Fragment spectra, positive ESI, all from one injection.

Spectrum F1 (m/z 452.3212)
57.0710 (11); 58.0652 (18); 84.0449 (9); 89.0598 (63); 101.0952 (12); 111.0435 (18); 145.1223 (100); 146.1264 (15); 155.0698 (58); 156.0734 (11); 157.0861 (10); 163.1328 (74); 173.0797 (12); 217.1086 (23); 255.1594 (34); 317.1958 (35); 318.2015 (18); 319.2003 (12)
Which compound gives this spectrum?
[M+NH4]+ of C22H42O8; best candidate, uncertain: Bis[2-(2-butoxyethoxy)ethyl] hexandioate, CCCCOCCOCCOC(=O)CCCCC(=O)OCCOCCOCCCC. A better scan would help confirm this. tR 9.5 min.
Chance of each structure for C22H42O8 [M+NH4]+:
Bis[2-(2-butoxyethoxy)ethyl] hexandioate, CCCCOCCOCCOC(=O)CCCCC(=O)OCCOCCOCCCC: 0.52
bis[2-[2-(2-methylpropoxy)ethoxy]ethyl] hexanedioate, CC(C)COCCOCCOC(=O)CCCCC(=O)OCCOCCOCC(C)C: 0.04
other: 0.44
Annotated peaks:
163.1328 C8H19O3+
157.0861 C8H13O3+
155.0698 C8H11O3+
145.1223 C8H17O2+
111.0435 C6H7O2+
89.0598 C4H9O2+

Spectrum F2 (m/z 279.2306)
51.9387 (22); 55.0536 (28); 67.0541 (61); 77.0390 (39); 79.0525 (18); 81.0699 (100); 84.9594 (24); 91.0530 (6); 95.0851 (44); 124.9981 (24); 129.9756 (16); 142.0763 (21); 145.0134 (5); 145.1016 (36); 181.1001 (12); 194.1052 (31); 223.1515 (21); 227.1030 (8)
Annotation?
Tentatively the lipid FA 18:3 (C18H30O2, [M+H]+). tR 9.5 min.
Annotated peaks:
145.1016 C11H13+
95.0851 C7H11+
81.0699 C6H9+
77.0390 C6H5+
67.0541 C5H7+
55.0536 C4H7+

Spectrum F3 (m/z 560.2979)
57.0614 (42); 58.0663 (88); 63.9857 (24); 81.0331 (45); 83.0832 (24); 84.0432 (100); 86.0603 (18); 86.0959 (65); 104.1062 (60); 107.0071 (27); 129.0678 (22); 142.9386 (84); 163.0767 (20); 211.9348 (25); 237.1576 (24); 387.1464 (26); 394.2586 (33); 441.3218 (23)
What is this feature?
Low-mass fragments fit 86.0959 C5H12N+, 86.0603 C4H8NO+. Possible markers: 86.0959 (leucine or isoleucine immonium). tR 9.5 min.

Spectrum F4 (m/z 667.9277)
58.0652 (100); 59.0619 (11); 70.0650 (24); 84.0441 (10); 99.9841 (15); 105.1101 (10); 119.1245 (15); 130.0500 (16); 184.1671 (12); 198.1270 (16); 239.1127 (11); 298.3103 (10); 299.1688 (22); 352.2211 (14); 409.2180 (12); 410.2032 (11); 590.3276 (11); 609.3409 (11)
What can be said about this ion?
Low-mass fragments fit 130.0500 C5H8NO3+, 84.0441 C4H6NO+, 70.0650 C4H8N+, 58.0652 C3H8N+. Possible markers: 70.0650 (proline immonium). tR 9.5 min.

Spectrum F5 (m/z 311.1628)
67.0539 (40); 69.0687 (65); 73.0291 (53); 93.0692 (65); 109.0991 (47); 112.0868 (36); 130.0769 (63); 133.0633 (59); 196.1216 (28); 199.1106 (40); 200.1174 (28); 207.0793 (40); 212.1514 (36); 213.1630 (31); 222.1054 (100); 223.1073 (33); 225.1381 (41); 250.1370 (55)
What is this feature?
Composition C20H23O3+; not identified further. A better scan would help confirm this. tR 9.5 min.

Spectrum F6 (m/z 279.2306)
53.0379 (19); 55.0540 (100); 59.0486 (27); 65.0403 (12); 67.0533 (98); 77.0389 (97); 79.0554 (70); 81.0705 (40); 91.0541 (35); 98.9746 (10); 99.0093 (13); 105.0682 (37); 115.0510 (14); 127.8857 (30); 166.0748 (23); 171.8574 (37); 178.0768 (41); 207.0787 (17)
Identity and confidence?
Composition C18H31O2+; not identified further. tR 9.5 min.

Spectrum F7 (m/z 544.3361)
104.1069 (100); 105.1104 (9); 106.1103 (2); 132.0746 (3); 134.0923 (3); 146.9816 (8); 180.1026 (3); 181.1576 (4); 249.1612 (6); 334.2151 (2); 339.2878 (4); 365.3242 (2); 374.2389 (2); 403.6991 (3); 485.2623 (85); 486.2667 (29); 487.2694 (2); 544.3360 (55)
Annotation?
Composition C26H52NNaO7P+; not identified further. A better scan would help confirm this. tR 9.5 min.

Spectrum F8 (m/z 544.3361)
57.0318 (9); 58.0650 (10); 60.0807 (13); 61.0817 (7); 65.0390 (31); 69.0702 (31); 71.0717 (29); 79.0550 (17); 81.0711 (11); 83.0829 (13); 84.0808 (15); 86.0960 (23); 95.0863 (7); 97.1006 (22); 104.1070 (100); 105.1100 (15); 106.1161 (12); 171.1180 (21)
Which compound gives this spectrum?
Probably LPC 18:1, C26H52NO7P, as [M+Na]+. tR 9.5 min.
Annotated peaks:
171.1180 C13H15+
104.1070 C5H14NO+
97.1006 C7H13+
95.0863 C7H11+
86.0960 C5H12N+
84.0808 C5H10N+
79.0550 C6H7+
69.0702 C5H9+
65.0390 C5H5+
60.0807 C3H10N+
58.0650 C3H8N+

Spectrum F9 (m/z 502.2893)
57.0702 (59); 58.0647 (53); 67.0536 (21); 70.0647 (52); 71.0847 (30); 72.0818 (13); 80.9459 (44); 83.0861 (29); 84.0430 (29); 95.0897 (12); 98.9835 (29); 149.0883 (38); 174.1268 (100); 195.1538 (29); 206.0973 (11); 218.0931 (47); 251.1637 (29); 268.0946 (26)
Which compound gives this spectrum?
Composition C23H46NNaO7P+; not identified further. Likely class: Glycerophospholipids. A better scan would help confirm this. tR 9.4 min.
Annotated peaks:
251.1637 C15H23O3+
218.0931 C7H18NNaO3P+
206.0973 C15H12N+
84.0430 C2H7NNaO+
83.0861 C6H11+
72.0818 C4H10N+
71.0847 C5H11+
70.0647 C4H8N+
67.0536 C5H7+
58.0647 C3H8N+
57.0702 C4H9+

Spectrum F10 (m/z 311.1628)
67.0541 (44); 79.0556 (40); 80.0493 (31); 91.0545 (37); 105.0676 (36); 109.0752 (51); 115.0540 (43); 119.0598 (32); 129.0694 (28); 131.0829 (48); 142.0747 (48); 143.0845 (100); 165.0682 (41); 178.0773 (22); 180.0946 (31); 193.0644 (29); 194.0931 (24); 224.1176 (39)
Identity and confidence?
Tentative composition C20H23O3+. tR 9.5 min.

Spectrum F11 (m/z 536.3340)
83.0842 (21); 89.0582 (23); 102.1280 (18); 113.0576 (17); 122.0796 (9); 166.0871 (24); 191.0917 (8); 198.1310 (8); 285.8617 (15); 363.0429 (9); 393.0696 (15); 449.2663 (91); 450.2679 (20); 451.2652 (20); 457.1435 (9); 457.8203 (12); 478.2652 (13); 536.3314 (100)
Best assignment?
Low-mass fragments fit 166.0871 C9H12NO2+, 102.1280 C6H16N+. tR 9.4 min.

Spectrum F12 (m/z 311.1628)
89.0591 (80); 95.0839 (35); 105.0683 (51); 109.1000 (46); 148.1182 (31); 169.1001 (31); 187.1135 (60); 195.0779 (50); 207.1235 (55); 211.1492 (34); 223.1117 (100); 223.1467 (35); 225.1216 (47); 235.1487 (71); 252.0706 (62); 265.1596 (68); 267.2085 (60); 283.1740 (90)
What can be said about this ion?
Tentative composition C20H23O3+. tR 9.5 min.

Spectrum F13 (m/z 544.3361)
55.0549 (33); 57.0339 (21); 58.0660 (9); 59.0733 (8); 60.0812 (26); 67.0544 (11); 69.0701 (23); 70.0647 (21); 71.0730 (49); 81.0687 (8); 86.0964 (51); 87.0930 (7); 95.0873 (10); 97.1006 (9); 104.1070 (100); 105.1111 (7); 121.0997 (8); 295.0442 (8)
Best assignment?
Tentative composition C26H52NNaO7P+. Likely class: Glycerophospholipids. tR 9.5 min.
Annotated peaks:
104.1070 C5H14NO+
97.1006 C7H13+
86.0964 C5H12N+
70.0647 C4H8N+
69.0701 C5H9+
67.0544 C5H7+
60.0812 C3H10N+
58.0660 C3H8N+
57.0339 C3H5O+
55.0549 C4H7+

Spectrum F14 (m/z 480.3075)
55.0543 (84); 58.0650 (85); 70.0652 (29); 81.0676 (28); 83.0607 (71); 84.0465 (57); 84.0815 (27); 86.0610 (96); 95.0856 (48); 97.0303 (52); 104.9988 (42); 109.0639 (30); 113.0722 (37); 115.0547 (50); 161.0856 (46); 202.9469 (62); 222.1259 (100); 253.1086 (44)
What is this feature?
Tentatively the lipid LPE 18:1 (C23H46NO7P, [M+H]+). A better scan would help confirm this. tR 9.5 min.
Annotated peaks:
222.1259 C9H21NO3P+
115.0547 C9H7+
95.0856 C7H11+
86.0610 C4H8NO+
84.0815 C5H10N+
70.0652 C4H8N+
58.0650 C3H8N+
55.0543 C4H7+

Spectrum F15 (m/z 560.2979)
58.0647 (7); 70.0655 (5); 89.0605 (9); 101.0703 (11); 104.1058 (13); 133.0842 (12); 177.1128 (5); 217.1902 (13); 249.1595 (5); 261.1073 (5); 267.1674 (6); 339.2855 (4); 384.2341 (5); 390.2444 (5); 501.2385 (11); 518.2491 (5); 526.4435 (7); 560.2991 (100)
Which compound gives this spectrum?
Low-mass fragments fit 89.0605 C4H9O2+, 70.0655 C4H8N+, 58.0647 C3H8N+. Possible markers: 89.0605 (polyethylene glycol unit), 70.0655 (proline immonium). tR 9.5 min.

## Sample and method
Organism or sample type: Tolypocladium inflatum
Mass spectrometer: 6545 Q-TOF LC/MS
Preparation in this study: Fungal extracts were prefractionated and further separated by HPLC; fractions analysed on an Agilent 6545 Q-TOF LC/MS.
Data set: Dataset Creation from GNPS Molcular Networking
